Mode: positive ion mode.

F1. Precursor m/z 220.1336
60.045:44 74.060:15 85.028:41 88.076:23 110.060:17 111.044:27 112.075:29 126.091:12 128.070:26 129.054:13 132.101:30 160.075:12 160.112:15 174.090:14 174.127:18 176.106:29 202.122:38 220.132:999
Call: Losses from the precursor: C2H4O2 to 160.112. Low-mass fragments fit 110.060 C6H8NO+, 88.076 C4H10NO+, 85.028 C4H5O2+, 74.060 C3H8NO+. Observed at 0.9 min.

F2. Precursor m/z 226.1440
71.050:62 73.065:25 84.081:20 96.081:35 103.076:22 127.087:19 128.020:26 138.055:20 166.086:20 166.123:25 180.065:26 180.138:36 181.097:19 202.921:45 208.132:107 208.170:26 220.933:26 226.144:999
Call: Ion C12H20NO3+, likely [M+H]+ of C12H19NO3; structure open. Observed at 0.9 min.

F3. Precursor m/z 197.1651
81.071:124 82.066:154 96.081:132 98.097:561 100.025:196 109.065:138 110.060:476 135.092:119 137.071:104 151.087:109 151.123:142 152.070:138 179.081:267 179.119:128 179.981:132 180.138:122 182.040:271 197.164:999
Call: Losses from the precursor: C2H6O to 151.123. Low-mass fragments fit 151.123 C9H15N2+, 110.060 C6H8NO+, 109.065 C7H9O+, 98.097 C6H12N+, 96.081 C6H10N+, 82.066 C5H8N+, 81.071 C6H9+. Observed at 1.0 min.

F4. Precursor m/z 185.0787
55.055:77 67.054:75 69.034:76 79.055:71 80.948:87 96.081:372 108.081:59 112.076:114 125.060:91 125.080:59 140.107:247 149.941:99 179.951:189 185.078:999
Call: Low-mass fragments fit 112.076 C6H10NO+, 108.081 C7H10N+. Observed at 0.9 min.

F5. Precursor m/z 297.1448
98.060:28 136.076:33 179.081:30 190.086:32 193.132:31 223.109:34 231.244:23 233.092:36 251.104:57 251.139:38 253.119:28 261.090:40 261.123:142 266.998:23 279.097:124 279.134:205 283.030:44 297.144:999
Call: Ion formula probably C14H21N2O5+. This scan alone may not settle the call. Observed at 0.9 min.

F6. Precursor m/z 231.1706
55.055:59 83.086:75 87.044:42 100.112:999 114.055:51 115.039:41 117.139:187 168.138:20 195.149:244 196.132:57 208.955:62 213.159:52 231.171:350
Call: Likely 5-(6-aminohexylamino)-5-oxopentanoic acid, NCCCCCCNC(=O)CCCC(=O)O (C11H22N2O3, [M+H]+). Likely class: Fatty Acyls. Confidence 0.71. Observed at 0.9 min.
Annotated peaks: m/z 55.055 C4H7+ | m/z 83.086 C6H11+ | m/z 87.044 C4H7O2+ | m/z 100.112 C6H14N+ | m/z 114.055 C5H8NO2+ | m/z 115.039 C5H7O3+ | m/z 117.139 C6H17N2+ | m/z 195.149 C11H19N2O+ (2 H2O lost) | m/z 231.171 precursor
Ranked candidates for C11H22N2O3 [M+H]+: 5-(6-aminohexylamino)-5-oxopentanoic acid, NCCCCCCNC(=O)CCCC(=O)O (0.71) | none of these (0.29)

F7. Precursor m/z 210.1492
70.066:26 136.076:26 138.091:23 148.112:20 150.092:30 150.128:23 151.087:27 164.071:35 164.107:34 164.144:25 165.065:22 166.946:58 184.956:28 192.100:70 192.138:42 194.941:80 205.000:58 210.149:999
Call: Ion formula C12H20NO2+; adduct and structure open. This scan alone may not settle the call. Observed at 0.9 min.

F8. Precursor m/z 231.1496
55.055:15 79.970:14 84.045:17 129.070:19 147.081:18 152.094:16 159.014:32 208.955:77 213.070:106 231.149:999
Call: Ion formula probably C14H19N2O+. Possibly formed in the source. Observed at 1.0 min.

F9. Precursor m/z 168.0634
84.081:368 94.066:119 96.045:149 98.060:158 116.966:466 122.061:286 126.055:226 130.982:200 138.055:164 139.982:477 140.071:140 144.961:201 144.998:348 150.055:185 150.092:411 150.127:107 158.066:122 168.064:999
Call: Low-mass fragments fit 126.055 C6H8NO2+, 98.060 C5H8NO+, 96.045 C5H6NO+, 84.081 C5H10N+. Observed at 1.0 min.

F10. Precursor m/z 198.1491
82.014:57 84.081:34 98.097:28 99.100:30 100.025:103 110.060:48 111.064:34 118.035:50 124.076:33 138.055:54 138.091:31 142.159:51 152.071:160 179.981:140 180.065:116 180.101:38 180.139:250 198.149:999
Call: Ion formula probably C11H20NO2+. Possibly formed in the source. Observed at 0.9 min.

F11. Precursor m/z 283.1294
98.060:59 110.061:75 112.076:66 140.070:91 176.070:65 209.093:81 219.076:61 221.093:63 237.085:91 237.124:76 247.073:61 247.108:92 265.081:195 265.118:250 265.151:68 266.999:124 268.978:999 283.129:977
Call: Ion formula probably C13H19N2O5+. This ion alone may not settle the call. Observed at 1.0 min.

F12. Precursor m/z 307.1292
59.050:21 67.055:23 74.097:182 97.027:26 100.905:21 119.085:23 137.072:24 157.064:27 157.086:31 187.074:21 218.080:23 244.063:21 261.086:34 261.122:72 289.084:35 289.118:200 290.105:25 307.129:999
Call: Ion formula probably C15H19N2O5+. Observed at 1.0 min.

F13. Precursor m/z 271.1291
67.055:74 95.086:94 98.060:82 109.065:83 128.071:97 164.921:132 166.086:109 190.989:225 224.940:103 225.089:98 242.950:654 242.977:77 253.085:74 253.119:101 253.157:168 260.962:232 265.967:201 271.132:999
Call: Losses from the precursor: H2O to 253.119, C2H6O to 225.089. Low-mass fragments fit 128.071 C6H10NO2+, 109.065 C7H9O+, 98.060 C5H8NO+, 95.086 C7H11+, 67.055 C5H7+. Observed at 0.9 min.

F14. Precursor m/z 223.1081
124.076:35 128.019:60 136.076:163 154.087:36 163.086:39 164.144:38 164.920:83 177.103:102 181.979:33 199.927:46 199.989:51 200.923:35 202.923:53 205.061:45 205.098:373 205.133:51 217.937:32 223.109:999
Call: Ion formula probably C11H15N2O3+. Confidence 0.81. Observed at 0.9 min.
Annotated peaks: m/z 124.076 C7H10NO+ (C4H5NO2 lost) | m/z 136.076 C8H10NO+ (C3H5NO2 lost) | m/z 154.087 C8H12NO2+ (C3H3NO lost) | m/z 163.086 C9H11N2O+ (C2H4O2 lost) | m/z 177.103 C10H13N2O+ (CH2O2 lost) | m/z 205.098 C11H13N2O2+ (H2O lost) | m/z 223.109 precursor

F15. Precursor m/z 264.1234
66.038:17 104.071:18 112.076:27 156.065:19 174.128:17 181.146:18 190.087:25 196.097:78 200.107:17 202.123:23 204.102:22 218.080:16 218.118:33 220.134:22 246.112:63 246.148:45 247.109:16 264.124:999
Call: Ion formula probably C14H18NO4+. Confidence 0.87. Observed at 1.0 min.
Annotated peaks: m/z 104.071 C4H10NO2+ | m/z 112.076 C6H10NO+ | m/z 156.065 C7H10NO3+ | m/z 174.128 C12H16N+ (C2H2O4 lost) | m/z 190.087 C11H12NO2+ (C3H6O2 lost) | m/z 196.097 C10H14NO3+ (C4H4O lost) | m/z 200.107 C13H14NO+ (CH2O2 + H2O lost) | m/z 202.123 C13H16NO+ (CH2O3 lost) | m/z 218.118 C13H16NO2+ (CH2O2 lost) | m/z 220.134 C13H18NO2+ (CO2 lost) | m/z 264.124 precursor

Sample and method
Source given for the study: environmental samples
MS platform: Q Exactive HF
Preparation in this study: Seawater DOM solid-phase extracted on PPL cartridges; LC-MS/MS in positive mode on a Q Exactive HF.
Method: LC-MS/MS positive mode, Q Exactive HF
Extract: PPL solid-phase extraction
Material: seawater dissolved organic matter
Setting: incubation experiment E3
Project: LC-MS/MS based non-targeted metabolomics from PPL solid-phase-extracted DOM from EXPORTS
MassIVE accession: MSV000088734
